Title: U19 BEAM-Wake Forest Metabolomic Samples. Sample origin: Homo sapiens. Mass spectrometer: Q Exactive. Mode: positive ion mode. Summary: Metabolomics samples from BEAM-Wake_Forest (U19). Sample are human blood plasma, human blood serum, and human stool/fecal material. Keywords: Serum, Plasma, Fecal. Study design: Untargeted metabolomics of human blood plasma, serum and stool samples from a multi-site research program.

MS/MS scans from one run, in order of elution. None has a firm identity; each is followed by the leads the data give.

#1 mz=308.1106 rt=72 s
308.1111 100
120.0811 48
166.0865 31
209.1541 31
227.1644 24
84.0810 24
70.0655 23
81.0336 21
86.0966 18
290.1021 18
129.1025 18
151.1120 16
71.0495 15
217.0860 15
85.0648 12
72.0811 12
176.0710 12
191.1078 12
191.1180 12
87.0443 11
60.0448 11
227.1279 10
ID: By mass alone: 120.0811 C8H10N+, 86.0966 C5H12N+, 84.0810 C5H10N+, 81.0336 C5H5O+, 70.0655 C4H8N+.

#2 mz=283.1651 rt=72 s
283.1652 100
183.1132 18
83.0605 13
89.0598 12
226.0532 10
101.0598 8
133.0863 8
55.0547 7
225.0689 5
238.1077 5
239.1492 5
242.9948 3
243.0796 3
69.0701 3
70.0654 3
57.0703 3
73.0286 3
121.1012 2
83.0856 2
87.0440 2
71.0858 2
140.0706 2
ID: Precursor loses C2H7N to 238.1077. Best ion formula, uncertain: C14H23N2O4+. This ion alone may not settle the call.

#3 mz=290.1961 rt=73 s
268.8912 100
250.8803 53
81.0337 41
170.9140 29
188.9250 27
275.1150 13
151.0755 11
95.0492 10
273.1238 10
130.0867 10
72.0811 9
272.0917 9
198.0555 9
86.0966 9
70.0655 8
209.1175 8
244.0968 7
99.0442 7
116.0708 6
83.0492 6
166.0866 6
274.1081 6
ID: Best ion formula, uncertain: C14H28NO5+. A better scan would help confirm this.

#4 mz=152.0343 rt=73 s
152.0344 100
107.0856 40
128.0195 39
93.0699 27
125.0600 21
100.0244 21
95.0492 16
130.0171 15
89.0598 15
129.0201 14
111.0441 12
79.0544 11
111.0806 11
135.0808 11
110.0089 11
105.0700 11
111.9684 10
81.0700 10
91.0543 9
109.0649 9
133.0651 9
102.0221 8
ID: By mass alone: 89.0598 C4H9O2+.

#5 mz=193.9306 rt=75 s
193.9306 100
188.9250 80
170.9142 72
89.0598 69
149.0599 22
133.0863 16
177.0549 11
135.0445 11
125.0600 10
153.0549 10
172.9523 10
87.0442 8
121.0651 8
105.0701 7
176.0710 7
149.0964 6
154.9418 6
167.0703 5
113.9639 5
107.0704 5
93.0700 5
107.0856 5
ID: Not annotated.

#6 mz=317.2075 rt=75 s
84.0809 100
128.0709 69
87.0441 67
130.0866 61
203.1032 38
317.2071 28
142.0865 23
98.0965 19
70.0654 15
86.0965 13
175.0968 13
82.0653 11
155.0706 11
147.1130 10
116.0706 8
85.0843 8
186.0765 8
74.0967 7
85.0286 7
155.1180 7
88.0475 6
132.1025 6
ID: Peaks explained: 128.0709 C6H10NO2+, 87.0441 C4H7O2+, 84.0809 C5H10N+. Ion C15H29N2O5+, likely [M+H]+ of C15H28N2O5; structure open. Class: Carboxylic acids and derivatives.

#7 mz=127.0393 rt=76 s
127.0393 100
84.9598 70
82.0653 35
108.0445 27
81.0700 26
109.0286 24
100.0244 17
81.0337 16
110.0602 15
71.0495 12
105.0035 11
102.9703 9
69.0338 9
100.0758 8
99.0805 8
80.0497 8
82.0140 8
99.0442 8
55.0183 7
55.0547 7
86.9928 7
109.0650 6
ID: Precursor loses H2O to 109.0286, CO to 99.0442, CH2O2 to 81.0337. Best ion formula, uncertain: C6H7O3+. A better scan would help confirm this. Much of the strong signal is not assigned to this ion.

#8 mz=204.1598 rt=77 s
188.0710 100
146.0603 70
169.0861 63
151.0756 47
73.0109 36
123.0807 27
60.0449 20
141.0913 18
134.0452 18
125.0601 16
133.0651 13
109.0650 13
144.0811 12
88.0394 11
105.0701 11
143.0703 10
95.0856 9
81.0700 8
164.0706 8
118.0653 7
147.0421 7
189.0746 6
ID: Best ion formula, uncertain: C10H22NO3+. A better scan would help confirm this. Much of the strong signal is not assigned to this ion.

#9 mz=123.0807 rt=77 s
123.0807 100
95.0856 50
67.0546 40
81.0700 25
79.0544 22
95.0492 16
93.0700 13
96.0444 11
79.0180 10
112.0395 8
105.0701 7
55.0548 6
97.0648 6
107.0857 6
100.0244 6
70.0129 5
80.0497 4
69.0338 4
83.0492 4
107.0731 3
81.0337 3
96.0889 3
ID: Precursor loses CO to 95.0856, C2H4 to 95.0492, CH2O to 93.0700, C2H2O to 81.0700. Assigned ions: 95.0856 C7H11+, 95.0492 C6H7O+, 93.0700 C7H9+, 81.0700 C6H9+, 79.0544 C6H7+, 67.0546 C5H7+. Ion C8H11O+, likely [M+H]+ of C8H10O; structure open.

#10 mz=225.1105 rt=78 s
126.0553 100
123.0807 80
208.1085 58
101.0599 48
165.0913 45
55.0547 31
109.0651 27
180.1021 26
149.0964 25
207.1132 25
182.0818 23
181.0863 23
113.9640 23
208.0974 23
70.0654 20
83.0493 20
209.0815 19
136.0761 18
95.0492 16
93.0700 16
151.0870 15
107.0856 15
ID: By mass alone: 149.0964 C10H13O+, 123.0807 C8H11O+, 109.0651 C7H9O+, 101.0599 C5H9O2+, 55.0547 C4H7+.

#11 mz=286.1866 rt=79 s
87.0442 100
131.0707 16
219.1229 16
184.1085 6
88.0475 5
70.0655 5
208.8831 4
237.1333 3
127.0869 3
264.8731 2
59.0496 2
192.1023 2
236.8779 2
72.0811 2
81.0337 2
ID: Main product ions: 219.1229 C10H19O5+, 131.0707 C6H11O3+, 87.0442 C4H7O2+. Best ion formula, uncertain: C11H28NO7+.
Possible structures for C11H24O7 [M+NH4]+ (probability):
- COC(O)COCCOCCOCCOCCO (0.15)
- something else (0.85)

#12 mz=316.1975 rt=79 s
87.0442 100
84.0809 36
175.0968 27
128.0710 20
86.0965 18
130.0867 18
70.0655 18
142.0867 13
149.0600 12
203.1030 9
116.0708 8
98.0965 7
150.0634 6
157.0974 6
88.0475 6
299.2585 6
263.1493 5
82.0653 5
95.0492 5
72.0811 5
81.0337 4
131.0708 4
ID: By mass alone: 116.0708 C5H10NO2+, 87.0442 C4H7O2+, 86.0965 C5H12N+, 84.0809 C5H10N+, 70.0655 C4H8N+. Formula candidates: C13H26N5O4+ (score 0.11, explains 90%).

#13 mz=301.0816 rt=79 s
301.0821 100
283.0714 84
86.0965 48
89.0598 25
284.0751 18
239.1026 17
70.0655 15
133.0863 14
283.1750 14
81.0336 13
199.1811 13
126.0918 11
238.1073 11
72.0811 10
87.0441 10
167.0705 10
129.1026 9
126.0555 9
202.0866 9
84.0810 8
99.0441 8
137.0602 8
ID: Precursor loses H2O to 283.0714. Fragment formulas: 283.0714 C15H11N2O4+, 126.0555 C6H8NO2+, 87.0441 C4H7O2+, 81.0336 C5H5O+. Best ion formula, uncertain: C15H13N2O5+.

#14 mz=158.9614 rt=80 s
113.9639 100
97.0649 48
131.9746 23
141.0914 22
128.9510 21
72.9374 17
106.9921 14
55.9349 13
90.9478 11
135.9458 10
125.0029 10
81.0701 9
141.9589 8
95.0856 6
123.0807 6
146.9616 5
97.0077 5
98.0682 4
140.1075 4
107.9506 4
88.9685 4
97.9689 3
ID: Likely inorganic or metal-containing ion.

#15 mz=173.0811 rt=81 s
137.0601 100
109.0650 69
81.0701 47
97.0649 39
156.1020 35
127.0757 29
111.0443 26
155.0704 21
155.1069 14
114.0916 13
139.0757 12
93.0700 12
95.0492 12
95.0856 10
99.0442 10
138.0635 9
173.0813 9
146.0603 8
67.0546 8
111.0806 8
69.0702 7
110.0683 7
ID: Precursor loses H2O to 155.0704, 2 H2O to 137.0601, CH2O2 to 127.0757, CH2O2 + H2O to 109.0650. Peaks explained: 137.0601 C8H9O2+, 109.0650 C7H9O+. Ion C8H13O4+, likely [M+H]+ of C8H12O4; structure open.

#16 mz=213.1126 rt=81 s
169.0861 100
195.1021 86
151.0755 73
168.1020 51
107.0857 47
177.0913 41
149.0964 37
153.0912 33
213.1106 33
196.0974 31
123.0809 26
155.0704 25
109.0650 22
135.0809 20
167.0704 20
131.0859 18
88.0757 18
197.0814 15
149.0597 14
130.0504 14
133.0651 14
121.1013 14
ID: Precursor loses H2O to 195.1021, 2 H2O to 177.0913, C2H4O2 to 153.0912, CH2O2 + H2O to 149.0964. By mass alone: 155.0704 C8H11O3+, 149.0964 C10H13O+, 123.0809 C8H11O+, 109.0650 C7H9O+, 107.0857 C8H11+.

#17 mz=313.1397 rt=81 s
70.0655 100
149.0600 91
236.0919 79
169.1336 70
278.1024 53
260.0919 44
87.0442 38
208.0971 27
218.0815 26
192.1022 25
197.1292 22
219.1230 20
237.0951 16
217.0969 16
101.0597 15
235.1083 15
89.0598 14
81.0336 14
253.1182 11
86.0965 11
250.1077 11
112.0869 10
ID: Precursor loses H2O + NH3 to 278.1024, C2H4O2 to 253.1182. Main product ions: 278.1024 C14H16NO5+, 260.0919 C14H14NO4+, 236.0919 C12H14NO4+, 169.1336 C9H17N2O+, 149.0600 C9H9O2+, 70.0655 C4H8N+. Ion C14H21N2O6+, likely [M+NH4]+ of C14H17NO6; structure open.

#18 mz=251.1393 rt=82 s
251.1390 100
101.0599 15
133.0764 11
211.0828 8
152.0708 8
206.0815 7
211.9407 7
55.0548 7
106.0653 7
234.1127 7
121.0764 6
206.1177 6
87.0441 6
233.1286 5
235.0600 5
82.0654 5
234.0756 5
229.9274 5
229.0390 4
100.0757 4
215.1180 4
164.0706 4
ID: Precursor loses NH3 to 234.1127, H2O to 233.1286, CH3NO to 206.1177, C2H7N to 206.0815. Main product ions: 152.0708 C8H10NO2+, 133.0764 C8H9N2+, 101.0599 C5H9O2+. Best ion formula, uncertain: C13H19N2O3+.

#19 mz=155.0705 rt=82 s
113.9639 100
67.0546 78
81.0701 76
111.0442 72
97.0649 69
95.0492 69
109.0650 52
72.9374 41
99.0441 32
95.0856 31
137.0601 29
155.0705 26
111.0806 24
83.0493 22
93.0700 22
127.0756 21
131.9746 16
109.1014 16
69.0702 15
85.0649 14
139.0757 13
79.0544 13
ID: Precursor loses H2O to 137.0601, CH2O2 to 109.0650, C2H4O2 to 95.0492, C2H2O3 to 81.0701. Composition C8H11O3+; not identified further.

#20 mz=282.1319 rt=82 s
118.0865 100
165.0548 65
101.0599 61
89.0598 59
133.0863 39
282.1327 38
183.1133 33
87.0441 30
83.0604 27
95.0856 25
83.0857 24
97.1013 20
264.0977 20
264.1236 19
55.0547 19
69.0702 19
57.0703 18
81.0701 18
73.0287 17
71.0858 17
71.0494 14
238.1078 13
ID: By mass alone: 133.0863 C6H13O3+, 118.0865 C5H12NO2+, 101.0599 C5H9O2+, 89.0598 C4H9O2+, 87.0441 C4H7O2+.

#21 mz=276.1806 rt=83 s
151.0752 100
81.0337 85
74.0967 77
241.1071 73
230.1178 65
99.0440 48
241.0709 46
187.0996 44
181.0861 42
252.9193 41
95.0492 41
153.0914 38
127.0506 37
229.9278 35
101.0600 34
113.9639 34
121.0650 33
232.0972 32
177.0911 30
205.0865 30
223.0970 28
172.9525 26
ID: Peaks explained: 151.0752 C9H11O2+, 81.0337 C5H5O+, 74.0967 C4H12N+. Best ion formula, uncertain: C13H26NO5+.

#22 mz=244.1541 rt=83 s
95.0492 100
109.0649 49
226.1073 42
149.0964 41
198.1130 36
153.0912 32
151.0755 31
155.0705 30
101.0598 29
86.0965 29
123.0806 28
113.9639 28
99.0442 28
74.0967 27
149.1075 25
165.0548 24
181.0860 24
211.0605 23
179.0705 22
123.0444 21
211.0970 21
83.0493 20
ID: Precursor loses C2H6O to 198.1130, C3H9NO2 to 153.0912. Assigned ions: 149.0964 C10H13O+, 109.0649 C7H9O+, 95.0492 C6H7O+. Best ion formula, uncertain: C12H22NO4+.
